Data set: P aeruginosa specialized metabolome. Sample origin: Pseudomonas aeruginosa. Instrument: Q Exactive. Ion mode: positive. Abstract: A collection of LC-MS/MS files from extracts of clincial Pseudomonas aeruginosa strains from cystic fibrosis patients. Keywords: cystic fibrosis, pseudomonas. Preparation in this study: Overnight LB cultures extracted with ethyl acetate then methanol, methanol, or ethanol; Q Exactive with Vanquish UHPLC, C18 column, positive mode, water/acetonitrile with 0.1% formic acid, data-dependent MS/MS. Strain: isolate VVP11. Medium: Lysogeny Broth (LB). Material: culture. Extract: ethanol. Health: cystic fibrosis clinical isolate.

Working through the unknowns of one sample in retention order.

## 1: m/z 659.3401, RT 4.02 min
70.065 999 C4H8N+
72.081 65 C4H10N+
120.081 51 C8H10N+
141.102 15
143.118 25
148.061 15
169.097 14
171.113 23
217.133 122 C13H17N2O+
245.112 330 C10H17N2O5+
268.165 11
415.233 29
489.234 85 C24H33N4O7+
659.339 484 C32H47N6O9+ (precursor)
-> Likely CC(NC(=O)C(N)C(C)C)C(=O)N1CCCC1C(=O)NC(Cc1ccccc1)C(=O)N1CCCC1C(=O)NC(CCC(=O)O)C(=O)O or a close isomer (C32H46N6O9, [M+H]+). Likely class: Carboxylic acids and derivatives. (p = 0.74).
Chance of each structure for C32H46N6O9 [M+H]+: CC(NC(=O)C(N)C(C)C)C(=O)N1CCCC1C(=O)NC(Cc1ccccc1)C(=O)N1CCCC1C(=O)NC(CCC(=O)O)C(=O)O (74%); not listed (26%)

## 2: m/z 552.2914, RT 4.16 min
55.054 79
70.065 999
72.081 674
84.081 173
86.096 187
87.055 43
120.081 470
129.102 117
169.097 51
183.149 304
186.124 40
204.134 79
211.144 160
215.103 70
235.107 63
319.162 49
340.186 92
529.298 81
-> By mass alone: 169.097 C8H13N2O2+, 129.102 C6H13N2O+, 120.081 C8H10N+, 86.096 C5H12N+, 84.081 C5H10N+, 72.081 C4H10N+, 70.065 C4H8N+, 55.054 C4H7+. Commonly read as 120.081 (phenylalanine immonium), 86.096 (leucine or isoleucine immonium), 84.081 (lysine or pipecolate immonium), though other structures fit. Candidate ion formulas, none certain: C27H42N3O9+ 0.30. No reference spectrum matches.

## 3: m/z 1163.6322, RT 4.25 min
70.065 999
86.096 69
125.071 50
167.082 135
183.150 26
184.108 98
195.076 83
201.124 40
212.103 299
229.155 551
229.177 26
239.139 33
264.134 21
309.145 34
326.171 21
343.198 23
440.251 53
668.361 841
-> By mass alone: 167.082 C8H11N2O2+, 125.071 C6H9N2O+, 86.096 C5H12N+, 70.065 C4H8N+. Commonly read as 70.065 (proline immonium), though other structures fit. No confident formula. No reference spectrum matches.

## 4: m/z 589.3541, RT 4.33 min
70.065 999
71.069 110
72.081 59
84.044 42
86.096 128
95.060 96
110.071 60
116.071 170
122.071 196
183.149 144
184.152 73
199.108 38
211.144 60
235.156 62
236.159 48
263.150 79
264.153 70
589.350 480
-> Ion formula probably C29H46N7O6+. The selected precursor is its M+1 isotope peak. (p = 0.72)

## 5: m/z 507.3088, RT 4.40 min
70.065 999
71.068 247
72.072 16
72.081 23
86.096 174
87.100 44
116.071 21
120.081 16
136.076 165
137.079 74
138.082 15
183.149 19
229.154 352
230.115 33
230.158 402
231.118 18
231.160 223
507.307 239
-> By mass alone: 136.076 C8H10NO+, 86.096 C5H12N+, 70.065 C4H8N+. Commonly read as 136.076 (tyrosine immonium), 86.096 (leucine or isoleucine immonium), 70.065 (proline immonium), though other structures fit. No confident formula. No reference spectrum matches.

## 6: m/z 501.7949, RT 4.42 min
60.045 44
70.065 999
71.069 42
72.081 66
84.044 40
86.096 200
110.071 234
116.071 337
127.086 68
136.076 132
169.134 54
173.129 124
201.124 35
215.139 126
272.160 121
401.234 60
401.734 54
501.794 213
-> By mass alone: 173.129 C8H17N2O2+, 169.134 C9H17N2O+, 136.076 C8H10NO+, 127.086 C6H11N2O+, 116.071 C5H10NO2+, 110.071 C5H8N3+, 86.096 C5H12N+, 72.081 C4H10N+, 70.065 C4H8N+. Commonly read as 110.071 (histidine immonium), 86.096 (leucine or isoleucine immonium), 70.065 (proline immonium), though other structures fit. No confident formula. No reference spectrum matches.

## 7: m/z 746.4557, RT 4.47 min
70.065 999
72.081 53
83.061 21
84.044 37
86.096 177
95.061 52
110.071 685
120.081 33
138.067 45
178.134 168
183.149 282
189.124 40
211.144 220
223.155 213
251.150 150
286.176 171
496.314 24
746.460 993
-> Candidate ion formulas, none certain: C35H64N5O12+ 0.67. If right, neutral C35H63N5O12, [M+H]+. Under C35H64N5O12+: main product ions: 286.176 C13H24N3O4+, 251.150 C12H19N4O2+, 223.155 C11H19N4O+, 211.144 C11H19N2O2+, 189.124 C8H17N2O3+, 183.149 C10H19N2O+, 178.134 C10H16N3+, 138.067 C6H8N3O+, 110.071 C5H8N3+, 95.061 C5H7N2+, 86.096 C5H12N+, 72.081 C4H10N+, 70.065 C4H8N+. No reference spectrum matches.

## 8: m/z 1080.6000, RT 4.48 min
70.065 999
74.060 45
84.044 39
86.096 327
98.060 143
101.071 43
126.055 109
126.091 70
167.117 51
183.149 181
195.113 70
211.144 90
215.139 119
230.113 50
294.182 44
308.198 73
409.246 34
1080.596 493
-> By mass alone: 167.117 C9H15N2O+, 126.091 C7H12NO+, 126.055 C6H8NO2+, 98.060 C5H8NO+, 86.096 C5H12N+, 70.065 C4H8N+. Commonly read as 86.096 (leucine or isoleucine immonium), 70.065 (proline immonium), though other structures fit. No confident formula. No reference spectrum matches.

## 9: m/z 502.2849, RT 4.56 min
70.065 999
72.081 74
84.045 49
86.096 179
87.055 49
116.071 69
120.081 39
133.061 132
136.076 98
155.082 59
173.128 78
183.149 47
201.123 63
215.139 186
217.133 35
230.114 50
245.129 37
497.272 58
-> By mass alone: 173.128 C8H17N2O2+, 155.082 C7H11N2O2+, 136.076 C8H10NO+, 116.071 C5H10NO2+, 86.096 C5H12N+, 72.081 C4H10N+, 70.065 C4H8N+. Commonly read as 86.096 (leucine or isoleucine immonium), 70.065 (proline immonium), though other structures fit. Candidate ion formulas, none certain: C20H41N5NaO8+ 0.09. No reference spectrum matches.

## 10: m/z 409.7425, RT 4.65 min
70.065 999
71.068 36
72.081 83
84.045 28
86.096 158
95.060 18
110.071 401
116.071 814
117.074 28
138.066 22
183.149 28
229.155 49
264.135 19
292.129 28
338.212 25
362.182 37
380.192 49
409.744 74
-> By mass alone: 116.071 C5H10NO2+, 110.071 C5H8N3+, 86.096 C5H12N+, 72.081 C4H10N+, 70.065 C4H8N+. Commonly read as 110.071 (histidine immonium), 86.096 (leucine or isoleucine immonium), 70.065 (proline immonium), though other structures fit. No confident formula. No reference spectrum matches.

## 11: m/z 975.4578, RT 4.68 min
70.065 999 C4H8N+
84.044 175 C4H6NO+
101.071 179 C4H9N2O+
116.071 154 C5H10NO2+
120.081 161 C8H10N+
129.066 121 C5H9N2O2+
136.076 182 C8H10NO+
195.040 715 C8H7N2O4+
212.067 773 C8H10N3O4+
229.093 408 C8H13N4O4+
233.128 507 C13H17N2O2+
261.125 99
323.098 242 C13H15N4O6+
340.125 544
376.186 265 C19H26N3O5+
600.278 539
860.392 180 C42H54N9O11+
975.455 375 C47H63N10O13+ (precursor)
-> C47H63N10O13+; most likely C47H62N10O13 as [M+H]+. No structure assigned. Likely class: Polypeptides. (p = 0.84)

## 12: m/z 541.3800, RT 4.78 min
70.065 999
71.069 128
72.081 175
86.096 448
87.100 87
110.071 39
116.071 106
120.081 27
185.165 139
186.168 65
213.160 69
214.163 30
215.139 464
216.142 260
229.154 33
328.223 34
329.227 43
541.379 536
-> C27H50N5O6+; most likely C27H49N5O6 as [M+H]+. No structure assigned. The selected precursor is its M+1 isotope peak. (p = 0.89)

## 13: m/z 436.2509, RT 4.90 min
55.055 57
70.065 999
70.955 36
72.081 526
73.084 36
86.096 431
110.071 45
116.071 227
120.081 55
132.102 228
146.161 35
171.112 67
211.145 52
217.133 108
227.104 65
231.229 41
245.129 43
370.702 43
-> By mass alone: 132.102 C6H14NO2+, 120.081 C8H10N+, 116.071 C5H10NO2+, 86.096 C5H12N+, 72.081 C4H10N+, 70.065 C4H8N+, 55.055 C4H7+. Commonly read as 86.096 (leucine or isoleucine immonium), 70.065 (proline immonium), though other structures fit. No confident formula. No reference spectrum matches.

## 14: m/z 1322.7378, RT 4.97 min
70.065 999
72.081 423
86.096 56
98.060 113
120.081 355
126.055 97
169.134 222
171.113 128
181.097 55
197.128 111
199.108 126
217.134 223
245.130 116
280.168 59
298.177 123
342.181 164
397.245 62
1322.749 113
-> By mass alone: 171.113 C8H15N2O2+, 169.134 C9H17N2O+, 126.055 C6H8NO2+, 120.081 C8H10N+, 98.060 C5H8NO+, 86.096 C5H12N+, 72.081 C4H10N+, 70.065 C4H8N+. Commonly read as 120.081 (phenylalanine immonium), 70.065 (proline immonium), though other structures fit. No confident formula. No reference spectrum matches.

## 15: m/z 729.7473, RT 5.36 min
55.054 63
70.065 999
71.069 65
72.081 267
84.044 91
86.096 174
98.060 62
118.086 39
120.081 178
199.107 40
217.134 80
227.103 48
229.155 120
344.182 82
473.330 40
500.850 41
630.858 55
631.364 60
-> By mass alone: 120.081 C8H10N+, 98.060 C5H8NO+, 86.096 C5H12N+, 84.044 C4H6NO+, 72.081 C4H10N+, 70.065 C4H8N+, 55.054 C4H7+. Commonly read as 120.081 (phenylalanine immonium), 86.096 (leucine or isoleucine immonium), 70.065 (proline immonium), though other structures fit. No confident formula. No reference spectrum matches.

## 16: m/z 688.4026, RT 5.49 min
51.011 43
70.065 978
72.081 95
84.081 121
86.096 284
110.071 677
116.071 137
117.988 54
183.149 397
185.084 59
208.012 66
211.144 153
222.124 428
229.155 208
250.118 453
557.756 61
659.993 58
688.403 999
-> By mass alone: 116.071 C5H10NO2+, 110.071 C5H8N3+, 86.096 C5H12N+, 84.081 C5H10N+, 72.081 C4H10N+, 70.065 C4H8N+. Commonly read as 110.071 (histidine immonium), 86.096 (leucine or isoleucine immonium), 70.065 (proline immonium), though other structures fit. No confident formula. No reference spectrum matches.

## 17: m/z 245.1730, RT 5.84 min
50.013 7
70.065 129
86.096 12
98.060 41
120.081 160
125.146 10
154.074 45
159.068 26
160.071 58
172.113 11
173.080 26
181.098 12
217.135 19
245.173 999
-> By mass alone: 120.081 C8H10N+, 86.096 C5H12N+, 70.065 C4H8N+. Commonly read as 120.081 (phenylalanine immonium), 70.065 (proline immonium), though other structures fit. No confident formula. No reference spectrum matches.

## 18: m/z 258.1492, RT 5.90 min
158.060 70 C10H8NO+
162.055 105 C9H8NO2+
175.062 59 C10H9NO2+•
184.814 72
199.848 76
258.149 999 C16H20NO2+ (precursor)
-> C16H20NO2+; most likely C16H19NO2 as [M+H]+. No structure assigned. (p = 0.79)

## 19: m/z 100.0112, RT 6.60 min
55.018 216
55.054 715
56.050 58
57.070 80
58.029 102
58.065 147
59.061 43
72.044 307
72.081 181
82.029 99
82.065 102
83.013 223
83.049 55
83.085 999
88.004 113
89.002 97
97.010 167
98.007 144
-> No confident formula. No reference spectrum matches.

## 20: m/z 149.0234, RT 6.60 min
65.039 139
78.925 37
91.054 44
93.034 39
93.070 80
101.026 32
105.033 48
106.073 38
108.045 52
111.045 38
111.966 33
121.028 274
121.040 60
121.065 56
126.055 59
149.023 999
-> Ion formula C8H5O3+; adduct and structure open.

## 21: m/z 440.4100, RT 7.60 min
50.911 21
51.918 25
57.070 72 C4H9+
71.086 66 C5H11+
81.070 64 C6H9+
89.060 56
162.939 32
185.154 999 C11H21O2+
283.262 72
340.319 38
423.293 191
440.408 183 C27H54NO3+ (precursor)
-> Ion formula probably C27H54NO3+. (p = 0.79)

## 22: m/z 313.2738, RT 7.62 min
55.055 37
57.034 40 C3H5O+
57.070 273 C4H9+
67.054 59 C5H7+
69.070 54 C5H9+
71.086 162 C5H11+
72.081 40
81.070 71 C6H9+
85.101 95 C6H13+
91.054 999 C7H7+
95.086 79 C7H11+
149.023 348
159.167 38
190.911 40
205.086 59
271.983 35
296.330 44
313.272 742 C19H37O3+ (precursor)
-> A weak lead: MG 16:0, C19H38O4, [M+H-H2O]+. (p = 0.55)

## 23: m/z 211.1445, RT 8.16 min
61.055 60
70.065 394 C4H8N+
81.070 91 C6H9+
83.896 54
86.096 518 C5H12N+
88.072 64
98.060 233 C5H8NO+
114.091 103 C6H12NO+
119.957 139
120.952 75
120.965 106
137.968 124
175.149 75
176.927 66
183.150 86 C10H19N2O+
211.144 999 C11H19N2O2+ (precursor)
-> C11H19N2O2+; most likely C11H18N2O2 as [M+H]+. No structure assigned. Likely class: Carboxylic acids and derivatives. (p = 0.82).
Chance of each structure for C11H18N2O2 [M+H]+: Cyclo(proline-leucine), CC(C)CC1NC(=O)C2CCCN2C1=O (13%); not listed (87%)

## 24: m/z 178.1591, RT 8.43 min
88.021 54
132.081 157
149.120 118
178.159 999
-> C12H20N+; most likely C12H19N as [M+H]+. No structure assigned.

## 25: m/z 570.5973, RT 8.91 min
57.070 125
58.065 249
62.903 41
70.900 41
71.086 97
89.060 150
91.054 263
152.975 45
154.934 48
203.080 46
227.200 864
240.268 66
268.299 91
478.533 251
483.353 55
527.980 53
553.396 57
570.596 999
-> C40H76N+; most likely C40H76N as [M]+. No structure assigned.
